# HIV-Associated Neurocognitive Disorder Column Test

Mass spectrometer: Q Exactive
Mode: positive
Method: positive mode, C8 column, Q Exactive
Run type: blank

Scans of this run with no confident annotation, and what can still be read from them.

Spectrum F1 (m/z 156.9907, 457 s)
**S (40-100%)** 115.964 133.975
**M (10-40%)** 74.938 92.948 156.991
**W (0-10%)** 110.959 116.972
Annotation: Likely inorganic or metal-containing ion.

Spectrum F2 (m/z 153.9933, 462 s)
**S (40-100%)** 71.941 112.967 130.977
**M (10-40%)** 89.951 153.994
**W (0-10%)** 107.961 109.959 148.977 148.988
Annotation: Likely inorganic or metal-containing ion.

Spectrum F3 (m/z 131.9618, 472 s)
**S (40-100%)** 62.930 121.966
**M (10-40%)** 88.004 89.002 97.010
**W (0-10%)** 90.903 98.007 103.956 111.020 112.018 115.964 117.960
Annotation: Likely inorganic or metal-containing ion.

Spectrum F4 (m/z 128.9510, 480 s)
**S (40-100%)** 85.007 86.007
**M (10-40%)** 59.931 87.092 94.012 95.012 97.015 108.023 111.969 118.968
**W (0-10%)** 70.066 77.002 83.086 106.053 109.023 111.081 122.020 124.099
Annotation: Formula: undetermined. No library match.

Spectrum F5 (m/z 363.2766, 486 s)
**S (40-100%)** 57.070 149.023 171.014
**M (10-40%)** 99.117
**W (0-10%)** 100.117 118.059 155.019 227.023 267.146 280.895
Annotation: Formula: undetermined. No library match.

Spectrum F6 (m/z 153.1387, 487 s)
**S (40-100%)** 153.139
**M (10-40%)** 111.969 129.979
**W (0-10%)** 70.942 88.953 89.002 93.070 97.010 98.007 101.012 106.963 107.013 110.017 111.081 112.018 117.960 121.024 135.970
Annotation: Formula: undetermined. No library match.

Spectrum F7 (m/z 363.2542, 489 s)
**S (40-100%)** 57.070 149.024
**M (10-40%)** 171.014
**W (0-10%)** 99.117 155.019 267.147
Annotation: [M+H]+ of C22H34O4; a weak lead is Diheptyl phthalate, CCCCCCCOC(=O)c1ccccc1C(=O)OCCCCCCC or something close to it. Likely class: Benzene and substituted derivatives.
Peak formulas, by exact mass: m/z 57.070 C4H9+; m/z 99.117 C7H15+; m/z 149.024 C8H5O3+
Structure candidates for C22H34O4 [M+H]+, most likely first: Diisoheptyl phthalate, CC(C)CCCCOC(=O)c1ccccc1C(=O)OCCCCC(C)C: 30%; Diheptyl phthalate, CCCCCCCOC(=O)c1ccccc1C(=O)OCCCCCCC: 13%; bis(4,4-dimethylpentyl) benzene-1,2-dicarboxylate, CC(C)(C)CCCOC(=O)c1ccccc1C(=O)OCCCC(C)(C)C: 8%; bis(2-ethylpentyl) benzene-1,2-dicarboxylate, CCCC(CC)COC(=O)c1ccccc1C(=O)OCC(CC)CCC: 5%; bis(4-methylhexyl) benzene-1,2-dicarboxylate, CCC(C)CCCOC(=O)c1ccccc1C(=O)OCCCC(C)CC: 5%; other: 39%

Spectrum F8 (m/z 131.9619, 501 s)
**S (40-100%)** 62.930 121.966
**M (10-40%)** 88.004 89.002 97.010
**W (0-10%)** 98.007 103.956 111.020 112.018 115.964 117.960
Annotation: Likely inorganic or metal-containing ion.

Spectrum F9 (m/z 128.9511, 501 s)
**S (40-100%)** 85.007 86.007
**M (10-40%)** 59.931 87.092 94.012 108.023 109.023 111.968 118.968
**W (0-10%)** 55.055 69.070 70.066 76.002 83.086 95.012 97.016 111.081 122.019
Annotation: Formula: undetermined. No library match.

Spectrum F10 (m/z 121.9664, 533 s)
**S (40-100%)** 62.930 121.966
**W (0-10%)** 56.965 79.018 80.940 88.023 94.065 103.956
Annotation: Likely inorganic or metal-containing ion. This scan alone may not settle the call.

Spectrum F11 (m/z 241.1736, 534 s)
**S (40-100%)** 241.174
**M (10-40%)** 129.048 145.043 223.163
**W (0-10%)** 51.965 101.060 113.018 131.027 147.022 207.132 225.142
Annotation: Neutral losses: H2O to 223.163. Formula: undetermined. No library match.

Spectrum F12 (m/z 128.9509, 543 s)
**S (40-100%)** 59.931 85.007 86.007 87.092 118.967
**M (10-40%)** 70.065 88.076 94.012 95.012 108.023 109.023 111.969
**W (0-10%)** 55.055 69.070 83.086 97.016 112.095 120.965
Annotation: Formula: undetermined. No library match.

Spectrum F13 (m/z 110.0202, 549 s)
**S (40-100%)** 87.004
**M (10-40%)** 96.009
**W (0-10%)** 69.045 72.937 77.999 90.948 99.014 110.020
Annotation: Reads as magnesium adduct ion (MgC2H4N3O+).

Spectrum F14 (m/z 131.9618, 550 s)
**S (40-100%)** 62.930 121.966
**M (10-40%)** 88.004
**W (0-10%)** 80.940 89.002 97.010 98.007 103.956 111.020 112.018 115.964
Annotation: Likely inorganic or metal-containing ion.

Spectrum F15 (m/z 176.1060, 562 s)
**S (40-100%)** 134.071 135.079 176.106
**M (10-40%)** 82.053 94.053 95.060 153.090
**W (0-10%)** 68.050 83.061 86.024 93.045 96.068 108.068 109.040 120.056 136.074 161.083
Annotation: Formula: undetermined. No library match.
